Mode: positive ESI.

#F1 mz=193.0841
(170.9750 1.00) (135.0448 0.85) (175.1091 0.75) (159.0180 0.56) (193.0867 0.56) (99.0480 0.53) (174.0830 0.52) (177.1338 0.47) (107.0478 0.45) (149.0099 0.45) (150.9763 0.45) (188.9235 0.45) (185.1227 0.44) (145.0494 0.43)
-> Not annotated. RT = 4.0 min

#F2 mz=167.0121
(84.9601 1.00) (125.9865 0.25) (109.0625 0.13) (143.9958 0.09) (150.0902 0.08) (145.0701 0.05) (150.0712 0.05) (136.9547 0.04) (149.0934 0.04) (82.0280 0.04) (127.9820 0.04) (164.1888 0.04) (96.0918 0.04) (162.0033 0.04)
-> Probably not a sample metabolite as such: calcium adduct ion, CaC5H7N2O2+. A better scan would help confirm this. RT = 4.0 min

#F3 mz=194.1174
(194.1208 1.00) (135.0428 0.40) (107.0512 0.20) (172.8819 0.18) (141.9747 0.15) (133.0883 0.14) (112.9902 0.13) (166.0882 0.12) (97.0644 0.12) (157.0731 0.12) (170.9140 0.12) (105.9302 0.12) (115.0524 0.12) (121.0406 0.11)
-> Neutral losses: C3H9N to 135.0428. RT = 3.3 min

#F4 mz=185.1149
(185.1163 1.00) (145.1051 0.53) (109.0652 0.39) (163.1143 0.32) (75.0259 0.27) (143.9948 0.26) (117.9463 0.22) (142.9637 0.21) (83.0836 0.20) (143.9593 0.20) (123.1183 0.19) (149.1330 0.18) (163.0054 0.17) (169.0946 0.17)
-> Fragments with one fitting formula: 109.0652 C7H9O+. RT = 2.7 min

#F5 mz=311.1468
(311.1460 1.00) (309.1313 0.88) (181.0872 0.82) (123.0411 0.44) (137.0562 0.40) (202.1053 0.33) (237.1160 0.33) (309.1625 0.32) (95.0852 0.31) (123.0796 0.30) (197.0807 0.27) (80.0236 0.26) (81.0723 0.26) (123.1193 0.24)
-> Best ion formula, uncertain: C14H24NaO6+. A better scan would help confirm this. RT = 3.1 min

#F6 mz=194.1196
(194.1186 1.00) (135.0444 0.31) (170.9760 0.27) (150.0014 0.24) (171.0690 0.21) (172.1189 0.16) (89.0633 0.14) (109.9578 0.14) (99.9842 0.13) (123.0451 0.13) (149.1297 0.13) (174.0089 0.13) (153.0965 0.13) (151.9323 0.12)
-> Unassigned. RT = 4.8 min

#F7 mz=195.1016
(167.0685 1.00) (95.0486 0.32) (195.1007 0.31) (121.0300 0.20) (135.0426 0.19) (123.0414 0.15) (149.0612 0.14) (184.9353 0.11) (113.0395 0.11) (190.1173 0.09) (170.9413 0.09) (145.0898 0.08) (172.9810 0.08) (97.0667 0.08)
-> C11H15O3+; most likely C11H14O3 as [M+H]+. No structure assigned. Some main peaks are unassigned, so the spectrum may be mixed. RT = 4.2 min

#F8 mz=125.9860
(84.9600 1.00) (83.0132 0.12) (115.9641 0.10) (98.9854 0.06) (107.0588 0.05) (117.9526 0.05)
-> Likely inorganic or metal-containing ion. RT = 4.4 min

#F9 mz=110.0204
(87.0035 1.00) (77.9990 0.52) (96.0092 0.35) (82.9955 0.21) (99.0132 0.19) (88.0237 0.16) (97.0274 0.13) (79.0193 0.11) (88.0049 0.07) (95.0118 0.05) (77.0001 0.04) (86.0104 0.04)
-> Probably not a sample metabolite as such: magnesium adduct ion, MgC2H7O2Na+. RT = 3.1 min

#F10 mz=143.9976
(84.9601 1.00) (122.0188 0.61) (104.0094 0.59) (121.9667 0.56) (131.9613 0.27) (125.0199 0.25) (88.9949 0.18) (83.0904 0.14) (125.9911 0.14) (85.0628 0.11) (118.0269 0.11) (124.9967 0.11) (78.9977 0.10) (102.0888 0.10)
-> Likely inorganic or metal-containing ion. A better scan would help confirm this. RT = 3.3 min

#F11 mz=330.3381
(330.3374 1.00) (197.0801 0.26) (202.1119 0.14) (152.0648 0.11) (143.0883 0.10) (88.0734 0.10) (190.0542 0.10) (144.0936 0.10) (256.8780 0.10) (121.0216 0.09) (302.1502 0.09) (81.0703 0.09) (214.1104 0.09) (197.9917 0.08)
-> Best ion formula, uncertain: C20H44NO2+. RT = 4.9 min

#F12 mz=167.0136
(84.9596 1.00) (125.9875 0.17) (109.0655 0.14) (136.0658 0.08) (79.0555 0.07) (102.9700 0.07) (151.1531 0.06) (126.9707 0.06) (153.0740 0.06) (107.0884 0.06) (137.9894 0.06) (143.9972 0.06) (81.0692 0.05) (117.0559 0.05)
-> Probably not a sample metabolite as such: calcium adduct ion, CaC5H7N2O2+. RT = 3.4 min

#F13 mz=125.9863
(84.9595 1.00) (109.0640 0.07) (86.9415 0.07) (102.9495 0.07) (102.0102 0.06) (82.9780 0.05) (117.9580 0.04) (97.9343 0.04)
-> Likely inorganic or metal-containing ion. RT = 3.9 min

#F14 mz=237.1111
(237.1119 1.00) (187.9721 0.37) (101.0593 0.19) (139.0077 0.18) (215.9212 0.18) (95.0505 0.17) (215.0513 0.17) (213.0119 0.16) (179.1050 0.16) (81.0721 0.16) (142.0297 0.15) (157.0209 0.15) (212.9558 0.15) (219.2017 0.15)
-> Best ion formula, uncertain: C11H18NaO4+. The call may need more than this one scan. Some main peaks are unassigned, so the spectrum may be mixed. RT = 4.8 min

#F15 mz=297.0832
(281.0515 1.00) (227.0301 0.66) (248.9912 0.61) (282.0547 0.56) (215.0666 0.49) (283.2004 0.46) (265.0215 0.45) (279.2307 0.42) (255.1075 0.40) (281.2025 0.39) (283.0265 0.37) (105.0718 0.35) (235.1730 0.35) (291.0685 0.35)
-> Likely siloxane background ion. A better scan would help confirm this. RT = 4.5 min

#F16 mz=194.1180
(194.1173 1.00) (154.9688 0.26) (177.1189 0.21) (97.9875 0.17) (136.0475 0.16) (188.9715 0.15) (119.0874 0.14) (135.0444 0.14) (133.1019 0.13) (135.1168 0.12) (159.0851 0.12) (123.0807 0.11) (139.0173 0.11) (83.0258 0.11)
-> Best ion formula, uncertain: C11H16NO2+. RT = 4.3 min

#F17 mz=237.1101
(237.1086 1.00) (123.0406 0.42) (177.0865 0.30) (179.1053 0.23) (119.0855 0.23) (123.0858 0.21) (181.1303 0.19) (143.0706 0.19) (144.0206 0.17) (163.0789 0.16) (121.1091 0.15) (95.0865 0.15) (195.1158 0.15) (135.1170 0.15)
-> Best ion formula, uncertain: C11H18NaO4+. A better scan would help confirm this. Some main peaks are unassigned, so the spectrum may be mixed. RT = 3.1 min

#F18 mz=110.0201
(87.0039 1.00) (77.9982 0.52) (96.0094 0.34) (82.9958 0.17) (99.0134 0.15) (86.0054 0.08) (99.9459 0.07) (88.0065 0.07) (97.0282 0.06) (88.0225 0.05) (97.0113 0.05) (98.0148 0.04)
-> Probably not a sample metabolite as such: magnesium adduct ion, MgC2H7O2Na+. RT = 3.8 min

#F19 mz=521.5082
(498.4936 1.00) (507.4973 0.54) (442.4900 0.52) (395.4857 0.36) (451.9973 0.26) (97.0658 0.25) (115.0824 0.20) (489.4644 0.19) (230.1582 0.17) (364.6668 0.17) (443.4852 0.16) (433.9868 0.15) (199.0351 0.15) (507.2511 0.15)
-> Fragments with one fitting formula: 97.0658 C6H9O+. RT = 3.9 min

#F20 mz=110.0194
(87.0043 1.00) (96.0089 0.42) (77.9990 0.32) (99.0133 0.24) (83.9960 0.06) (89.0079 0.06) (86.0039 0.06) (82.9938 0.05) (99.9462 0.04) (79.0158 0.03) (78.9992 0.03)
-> Probably not a sample metabolite as such: magnesium adduct ion, MgC2H7O2Na+. RT = 4.4 min

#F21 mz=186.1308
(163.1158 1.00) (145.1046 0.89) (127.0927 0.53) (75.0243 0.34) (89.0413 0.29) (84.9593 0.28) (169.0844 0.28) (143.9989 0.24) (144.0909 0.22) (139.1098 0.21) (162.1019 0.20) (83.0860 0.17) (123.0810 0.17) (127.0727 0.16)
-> Fragments with one fitting formula: 83.0860 C6H11+. RT = 2.9 min

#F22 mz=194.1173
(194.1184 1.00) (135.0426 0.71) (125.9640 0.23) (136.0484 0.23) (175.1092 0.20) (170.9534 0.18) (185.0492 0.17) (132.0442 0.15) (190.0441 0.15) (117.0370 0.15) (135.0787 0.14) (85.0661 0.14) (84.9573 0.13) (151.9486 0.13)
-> Best ion formula, uncertain: C11H16NO2+. Some main peaks are unassigned, so the spectrum may be mixed. RT = 4.9 min

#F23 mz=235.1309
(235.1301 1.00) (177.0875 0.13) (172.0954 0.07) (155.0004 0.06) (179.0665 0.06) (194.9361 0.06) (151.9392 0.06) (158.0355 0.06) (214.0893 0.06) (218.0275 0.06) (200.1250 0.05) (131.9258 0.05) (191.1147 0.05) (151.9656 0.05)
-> Ion formula C12H20NaO3+; adduct and structure open. This ion alone may not settle the call. RT = 3.1 min

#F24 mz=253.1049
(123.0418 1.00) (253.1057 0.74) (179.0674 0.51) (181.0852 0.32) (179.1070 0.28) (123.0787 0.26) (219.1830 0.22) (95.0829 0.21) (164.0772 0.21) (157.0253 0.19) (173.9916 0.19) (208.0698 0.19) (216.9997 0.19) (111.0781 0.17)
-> Best ion formula, uncertain: C11H18NaO5+. RT = 3.2 min

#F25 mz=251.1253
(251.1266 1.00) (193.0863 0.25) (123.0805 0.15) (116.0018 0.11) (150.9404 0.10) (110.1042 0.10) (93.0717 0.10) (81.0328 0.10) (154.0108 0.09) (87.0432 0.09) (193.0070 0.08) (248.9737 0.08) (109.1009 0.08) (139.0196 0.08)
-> Best ion formula, uncertain: C12H20NaO4+. RT = 2.7 min

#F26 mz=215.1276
(123.0799 1.00) [C8H11O+ (C3H8O3 lost)] (97.0657 0.70) [C6H9O+] (99.0456 0.19) (169.9935 0.15) (133.9360 0.14) (143.0564 0.14) (172.0555 0.13) (149.9377 0.13) (97.9922 0.12) (157.0349 0.12) (138.0714 0.11) (139.0742 0.11) (191.0866 0.10) (180.0854 0.10)
-> Best ion formula, uncertain: C11H19O4+. RT = 3.1 min

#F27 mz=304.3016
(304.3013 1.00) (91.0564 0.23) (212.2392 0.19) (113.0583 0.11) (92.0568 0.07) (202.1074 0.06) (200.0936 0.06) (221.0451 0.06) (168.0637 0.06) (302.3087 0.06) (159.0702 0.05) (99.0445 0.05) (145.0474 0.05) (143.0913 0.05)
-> Ion formula C21H38N+; adduct and structure open. A better scan would help confirm this. RT = 4.7 min

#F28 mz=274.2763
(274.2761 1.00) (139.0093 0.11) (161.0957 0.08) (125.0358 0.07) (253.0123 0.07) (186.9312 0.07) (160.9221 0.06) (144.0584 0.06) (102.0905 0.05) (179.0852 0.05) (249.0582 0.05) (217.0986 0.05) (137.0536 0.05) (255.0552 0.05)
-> Best ion formula, uncertain: C16H36NO2+. A better scan would help confirm this. RT = 3.7 min

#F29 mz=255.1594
(195.1396 1.00) [C12H19O2+ (C2H4O2 lost)] (255.1574 0.19) [precursor] (111.0820 0.16) (109.1008 0.14) [C8H13+] (167.1407 0.14) (139.0741 0.13) (149.1322 0.13) [C11H17+] (193.1572 0.13) (194.1609 0.11) (123.0779 0.10) (151.1481 0.09) [C11H19+] (164.1586 0.07) (181.0805 0.06) (199.1054 0.06)
-> Best ion formula, uncertain: C14H23O4+. RT = 3.6 min

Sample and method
Instrument: maXis
Study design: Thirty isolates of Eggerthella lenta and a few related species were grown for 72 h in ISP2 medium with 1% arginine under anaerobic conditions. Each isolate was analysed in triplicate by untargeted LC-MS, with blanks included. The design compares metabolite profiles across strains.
Run type: blank
Method: maXis
Dataset: UCSF E lenta cultures of 30 isolates
